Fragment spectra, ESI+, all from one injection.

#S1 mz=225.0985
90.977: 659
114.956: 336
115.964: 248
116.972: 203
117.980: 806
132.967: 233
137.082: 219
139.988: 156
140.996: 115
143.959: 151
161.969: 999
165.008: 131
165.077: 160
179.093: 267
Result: Tentative composition C9H13N4O3+. This spectrum alone may not be enough to confirm it. Much of the strong signal is not assigned to this ion. tR 6.8 min.

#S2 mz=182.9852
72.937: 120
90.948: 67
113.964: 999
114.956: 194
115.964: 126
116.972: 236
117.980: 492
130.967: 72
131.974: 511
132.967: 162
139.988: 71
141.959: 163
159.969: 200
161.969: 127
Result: Reads as inorganic or metal-containing ion. tR 6.4 min.

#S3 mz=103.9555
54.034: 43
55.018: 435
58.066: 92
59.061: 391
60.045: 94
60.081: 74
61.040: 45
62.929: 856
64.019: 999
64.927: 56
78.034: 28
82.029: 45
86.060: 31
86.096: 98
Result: Not annotated. tR 6.2 min.

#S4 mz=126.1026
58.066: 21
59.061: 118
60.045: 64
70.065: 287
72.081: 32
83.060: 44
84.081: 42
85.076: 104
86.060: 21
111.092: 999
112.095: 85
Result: Ion formula C6H12N3+; adduct and structure open. tR 6.8 min.

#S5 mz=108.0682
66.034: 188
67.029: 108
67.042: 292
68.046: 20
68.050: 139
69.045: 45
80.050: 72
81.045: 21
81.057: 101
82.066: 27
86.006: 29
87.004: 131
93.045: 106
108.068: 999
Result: Mass differences fit HCN to 81.057. Small ions: 81.045 C4H5N2+, 80.050 C5H6N+, 69.045 C3H5N2+, 68.050 C4H6N+, 67.029 C3H3N2+, 66.034 C4H4N+. tR 6.4 min.

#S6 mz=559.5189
85.076: 111 "C4H9N2+"
87.087: 13
87.092: 47 "C4H11N2+"
288.829: 12
311.247: 13
395.140: 14
464.519: 13 "C32H66N+"
559.517: 999 "C34H68N2NaO2+ (precursor)"
Result: Tentative composition C34H68N2NaO2+. Another ion of the same compound would help confirm this. tR 7.0 min.

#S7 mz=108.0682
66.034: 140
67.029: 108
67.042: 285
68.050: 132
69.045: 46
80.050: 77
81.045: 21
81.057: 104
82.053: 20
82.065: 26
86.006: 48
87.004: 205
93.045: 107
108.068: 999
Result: Mass differences fit HCN to 81.057. Small ions: 81.045 C4H5N2+, 80.050 C5H6N+, 69.045 C3H5N2+, 68.050 C4H6N+, 67.029 C3H3N2+, 66.034 C4H4N+. tR 6.0 min.

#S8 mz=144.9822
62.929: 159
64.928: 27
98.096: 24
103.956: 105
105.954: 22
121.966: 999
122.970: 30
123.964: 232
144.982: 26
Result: Reads as inorganic or metal-containing ion. tR 6.7 min.

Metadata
Sample origin: Mus musculus
Acquired on: Q Exactive
Genotype: Ldlr knockout
Medium: high-fat diet
Treatment: intermittent hypoxia and hypercapnia
Health: obstructive sleep apnea model
Material: feces
Method: RPLC positive mode Q Exactive
Time: age 12 weeks
Dataset: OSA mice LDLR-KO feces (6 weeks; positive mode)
